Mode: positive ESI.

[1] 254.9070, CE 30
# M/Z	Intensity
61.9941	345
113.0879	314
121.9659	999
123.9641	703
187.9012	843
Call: Reads as inorganic or metal-containing ion. The spectrum may be mixed. Observed at 1673 s.

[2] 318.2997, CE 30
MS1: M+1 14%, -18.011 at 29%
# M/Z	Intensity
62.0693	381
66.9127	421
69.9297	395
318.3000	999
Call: Best ion formula, uncertain: C18H40NO3+. This scan alone may not settle the call. Some main peaks are unassigned, so the spectrum may be mixed. Observed at 1674 s.

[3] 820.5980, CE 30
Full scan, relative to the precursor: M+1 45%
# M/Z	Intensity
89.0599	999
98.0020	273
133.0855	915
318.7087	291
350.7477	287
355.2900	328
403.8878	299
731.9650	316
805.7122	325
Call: Best ion formula, uncertain: C40H86NO15+. Observed at 1674 s.

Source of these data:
Instrument: Thermo Q Exactive HF-X Orbitrap
Sample: method: reversed phase C30, polarity switching; run type: pooled QC; sec fraction: QC Pool; chromatography: Reversed phase; Thermo Accucore C30 (150 x 2.1 mm, 2.6 µm); material: Blood (plasma)
Dataset: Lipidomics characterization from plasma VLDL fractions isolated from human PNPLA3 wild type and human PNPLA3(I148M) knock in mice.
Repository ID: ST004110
